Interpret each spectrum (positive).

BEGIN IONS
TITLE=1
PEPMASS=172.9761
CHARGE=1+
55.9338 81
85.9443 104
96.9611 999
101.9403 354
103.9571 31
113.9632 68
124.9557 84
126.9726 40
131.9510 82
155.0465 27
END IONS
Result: Reads as inorganic or metal-containing ion. Confidence 0.80. Observed at 39 s.

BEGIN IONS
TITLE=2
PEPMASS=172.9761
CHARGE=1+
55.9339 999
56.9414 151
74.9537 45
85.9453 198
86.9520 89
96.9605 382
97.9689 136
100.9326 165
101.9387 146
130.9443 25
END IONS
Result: Reads as inorganic or metal-containing ion. Confidence 0.80. Observed at 49 s.

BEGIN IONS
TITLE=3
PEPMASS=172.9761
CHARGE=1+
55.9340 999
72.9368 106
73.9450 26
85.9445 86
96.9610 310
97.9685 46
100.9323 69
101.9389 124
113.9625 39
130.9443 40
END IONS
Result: Reads as inorganic or metal-containing ion. Confidence 0.80. Observed at 39 s.

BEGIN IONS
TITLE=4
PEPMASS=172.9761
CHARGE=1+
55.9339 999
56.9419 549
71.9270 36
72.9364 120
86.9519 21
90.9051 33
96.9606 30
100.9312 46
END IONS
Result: Reads as inorganic or metal-containing ion. Confidence 0.80. Observed at 37 s.

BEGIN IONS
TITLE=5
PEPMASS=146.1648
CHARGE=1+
40.9866 42
41.0376 39
42.0333 278 C2H4N+
43.0543 27
55.0543 121 C4H7+ (loss of C3H13N3)
58.0650 165 C3H8N+ (loss of C4H12N2)
69.0562 30
72.0798 999 C4H10N+ (loss of C3H10N2)
84.0807 434
112.1128 38
END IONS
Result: Likely spermidine, NCCCCNCCCN (C7H19N3, [M+H]+). A better scan would help confirm this. Confidence 0.86. Observed at 55 s.
Ranked candidates for C7H19N3 [M+H]+: spermidine, NCCCCNCCCN, p=0.86 | other, p=0.14

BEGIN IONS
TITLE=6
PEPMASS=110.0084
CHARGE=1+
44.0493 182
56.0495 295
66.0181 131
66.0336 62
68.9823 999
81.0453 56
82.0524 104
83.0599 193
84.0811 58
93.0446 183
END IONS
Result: Reads as inorganic or metal-containing ion. A better scan would help confirm this. Confidence 0.78. Observed at 59 s.

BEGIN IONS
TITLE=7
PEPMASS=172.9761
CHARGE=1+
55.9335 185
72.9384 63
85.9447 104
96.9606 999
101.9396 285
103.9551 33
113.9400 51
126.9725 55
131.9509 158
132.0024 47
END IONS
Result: Reads as inorganic or metal-containing ion. Confidence 0.80. Observed at 51 s.

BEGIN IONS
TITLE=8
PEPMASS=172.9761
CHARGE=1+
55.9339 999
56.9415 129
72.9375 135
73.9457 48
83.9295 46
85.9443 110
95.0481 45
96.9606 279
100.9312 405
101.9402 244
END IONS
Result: Reads as inorganic or metal-containing ion. Confidence 0.80. Observed at 51 s.

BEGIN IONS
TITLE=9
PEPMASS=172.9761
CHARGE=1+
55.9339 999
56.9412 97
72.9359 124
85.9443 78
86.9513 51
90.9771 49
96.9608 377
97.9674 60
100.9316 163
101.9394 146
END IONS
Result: Reads as inorganic or metal-containing ion. Confidence 0.80. Observed at 53 s.

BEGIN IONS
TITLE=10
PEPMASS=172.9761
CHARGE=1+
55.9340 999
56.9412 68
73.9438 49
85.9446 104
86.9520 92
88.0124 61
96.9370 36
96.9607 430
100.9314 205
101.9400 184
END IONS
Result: Reads as inorganic or metal-containing ion. Confidence 0.80. Observed at 41 s.

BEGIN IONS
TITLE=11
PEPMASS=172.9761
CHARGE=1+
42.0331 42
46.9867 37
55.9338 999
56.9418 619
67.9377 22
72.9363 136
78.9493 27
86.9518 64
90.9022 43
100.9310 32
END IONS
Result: Reads as inorganic or metal-containing ion. Confidence 0.80. Observed at 51 s.

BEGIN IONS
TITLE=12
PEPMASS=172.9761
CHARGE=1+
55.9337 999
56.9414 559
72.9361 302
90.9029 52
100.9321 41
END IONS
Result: Reads as inorganic or metal-containing ion. Confidence 0.80. Observed at 49 s.

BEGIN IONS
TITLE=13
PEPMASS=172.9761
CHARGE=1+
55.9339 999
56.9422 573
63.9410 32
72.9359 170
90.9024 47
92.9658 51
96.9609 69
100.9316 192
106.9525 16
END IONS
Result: Reads as inorganic or metal-containing ion. Confidence 0.80. Observed at 41 s.

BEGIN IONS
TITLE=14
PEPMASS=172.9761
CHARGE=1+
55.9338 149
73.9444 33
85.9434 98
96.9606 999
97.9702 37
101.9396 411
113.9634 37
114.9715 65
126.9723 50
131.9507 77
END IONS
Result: Reads as inorganic or metal-containing ion. Confidence 0.80. Observed at 43 s.

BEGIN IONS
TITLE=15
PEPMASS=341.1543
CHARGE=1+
44.0489 262 C2H6N+
69.0342 39
72.0443 999 C3H6NO+
80.0493 33
84.0440 56 C4H6NO+
85.0275 37
96.0444 239 C5H6NO+
98.0597 112 C5H8NO+
126.0560 97
144.0644 44 C6H10NO3+
END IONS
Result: Likely Glycan Chitobiose, NC1C(OC2C(CO)OC(O)C(N)C2O)OC(CO)C(O)C1O (C12H24N2O9, [M+H]+). Confidence 0.74. Observed at 56 s.
Ranked candidates for C12H24N2O9 [M+H]+: Glycan Chitobiose, NC1C(OC2C(CO)OC(O)C(N)C2O)OC(CO)C(O)C1O, p=0.74 | other, p=0.26

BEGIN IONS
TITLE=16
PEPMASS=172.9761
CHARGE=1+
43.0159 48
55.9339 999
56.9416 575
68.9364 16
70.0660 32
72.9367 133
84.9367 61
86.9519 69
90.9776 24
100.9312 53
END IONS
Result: Reads as inorganic or metal-containing ion. Confidence 0.80. Observed at 45 s.

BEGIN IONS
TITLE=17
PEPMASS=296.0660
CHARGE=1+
60.0808 11
86.0966 251 C5H12N+
104.1067 999 C5H14NO+ choline
225.1240 46
236.9925 101 C5H11KO6P+ (loss of C3H9N)
296.0655 32 C8H20KNO6P+ precursor
END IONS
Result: Likely Glycero-3-phosphocholine, C[N+](C)(C)CCOP(=O)([O-])OCC(O)CO (C8H20NO6P, [M+K]+). Class: Glycerophospholipids. Confidence 0.87. Observed at 61 s.
Ranked candidates for C8H20NO6P [M+K]+: Glycero-3-phosphocholine, C[N+](C)(C)CCOP(=O)([O-])OCC(O)CO, p=0.87 | other, p=0.13

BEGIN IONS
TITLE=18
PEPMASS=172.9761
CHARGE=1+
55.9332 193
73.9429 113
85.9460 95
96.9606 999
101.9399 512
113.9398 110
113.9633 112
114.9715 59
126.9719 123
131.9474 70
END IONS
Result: Reads as inorganic or metal-containing ion. Confidence 0.80. Observed at 45 s.

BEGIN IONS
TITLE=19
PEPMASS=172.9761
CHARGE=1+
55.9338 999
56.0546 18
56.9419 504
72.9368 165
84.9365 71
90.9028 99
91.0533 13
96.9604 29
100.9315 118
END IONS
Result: Reads as inorganic or metal-containing ion. Confidence 0.80. Observed at 43 s.

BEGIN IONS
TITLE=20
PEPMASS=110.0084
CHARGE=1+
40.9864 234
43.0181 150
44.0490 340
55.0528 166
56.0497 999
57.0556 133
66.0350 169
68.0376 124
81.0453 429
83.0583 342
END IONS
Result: Reads as inorganic or metal-containing ion. A better scan would help confirm this. Confidence 0.78. Observed at 59 s.

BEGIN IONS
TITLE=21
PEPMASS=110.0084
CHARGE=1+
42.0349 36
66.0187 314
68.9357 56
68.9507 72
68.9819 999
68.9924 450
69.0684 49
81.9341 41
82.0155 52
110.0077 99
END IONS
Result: Tentative composition CH4NO5+. Much of the strong signal is not assigned to this ion. Observed at 54 s.

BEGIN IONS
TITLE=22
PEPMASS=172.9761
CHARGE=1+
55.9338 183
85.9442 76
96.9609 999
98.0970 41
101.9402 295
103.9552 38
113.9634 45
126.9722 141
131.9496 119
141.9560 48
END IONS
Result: Reads as inorganic or metal-containing ion. Confidence 0.80. Observed at 53 s.

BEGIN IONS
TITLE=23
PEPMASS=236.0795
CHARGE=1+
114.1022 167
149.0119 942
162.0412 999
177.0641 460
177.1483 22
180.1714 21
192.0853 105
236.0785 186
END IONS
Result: Ion formula C9H15KN3O2+; adduct and structure open. This ion alone may not settle the call. Much of the strong signal is not assigned to this ion. Observed at 61 s.

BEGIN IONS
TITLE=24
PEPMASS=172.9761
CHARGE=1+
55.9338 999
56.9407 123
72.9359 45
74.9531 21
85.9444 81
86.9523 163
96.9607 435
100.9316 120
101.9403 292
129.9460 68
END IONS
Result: Reads as inorganic or metal-containing ion. Confidence 0.80. Observed at 45 s.

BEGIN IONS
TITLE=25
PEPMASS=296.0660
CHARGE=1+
45.0335 94 C2H5O+
56.0494 35
60.0808 296 C3H10N+ protonated trimethylamine
71.0726 230
72.0804 116 C4H10N+
86.0964 667 C5H12N+
104.1067 999 C5H14NO+ choline
135.0912 27
163.0842 27
164.0929 54
END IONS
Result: Likely Glycero-3-phosphocholine, C[N+](C)(C)CCOP(=O)([O-])OCC(O)CO (C8H20NO6P, [M+K]+). Confidence 0.86. Observed at 61 s.
Ranked candidates for C8H20NO6P [M+K]+: Glycero-3-phosphocholine, C[N+](C)(C)CCOP(=O)([O-])OCC(O)CO, p=0.86 | other, p=0.14

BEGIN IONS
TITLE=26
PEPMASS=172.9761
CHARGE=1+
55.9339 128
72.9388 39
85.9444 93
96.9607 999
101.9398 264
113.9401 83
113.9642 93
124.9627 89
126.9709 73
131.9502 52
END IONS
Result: Reads as inorganic or metal-containing ion. Confidence 0.80. Observed at 41 s.

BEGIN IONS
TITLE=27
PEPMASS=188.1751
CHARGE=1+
41.0382 69 C3H5+
42.0334 194 C2H4N+
43.0174 230 C2H3O+
55.0541 352 C4H7+
56.0487 64 C3H6N+
58.0648 591 C3H8N+
60.0437 155 C2H6NO+
70.0647 75 C4H8N+
72.0803 999 C4H10N+
84.0815 928 C5H10N+
END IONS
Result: Likely N8-Acetylspermidine, CC(=O)NCCCCNCCCN (C9H21N3O, [M+H]+). A better scan would help confirm this. Confidence 0.80. Observed at 57 s.
Ranked candidates for C9H21N3O [M+H]+: N8-Acetylspermidine, CC(=O)NCCCCNCCCN, p=0.80 | other, p=0.20

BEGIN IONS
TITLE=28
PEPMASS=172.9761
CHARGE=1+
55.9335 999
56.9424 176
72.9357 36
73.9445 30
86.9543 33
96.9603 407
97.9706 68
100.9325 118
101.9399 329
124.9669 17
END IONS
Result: Reads as inorganic or metal-containing ion. Confidence 0.80. Observed at 43 s.

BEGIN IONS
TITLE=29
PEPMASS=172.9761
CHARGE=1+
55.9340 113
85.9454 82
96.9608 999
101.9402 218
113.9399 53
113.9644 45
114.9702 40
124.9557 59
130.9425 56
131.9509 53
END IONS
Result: Reads as inorganic or metal-containing ion. Confidence 0.80. Observed at 49 s.

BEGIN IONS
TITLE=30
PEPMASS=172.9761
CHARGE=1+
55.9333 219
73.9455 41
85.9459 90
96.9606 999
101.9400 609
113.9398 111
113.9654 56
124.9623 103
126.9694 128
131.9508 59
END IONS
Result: Reads as inorganic or metal-containing ion. Confidence 0.80. Observed at 47 s.

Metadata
Sample origin: Penicillium atrosanguineum
Acquired on: 6545 Q-TOF LC/MS
Preparation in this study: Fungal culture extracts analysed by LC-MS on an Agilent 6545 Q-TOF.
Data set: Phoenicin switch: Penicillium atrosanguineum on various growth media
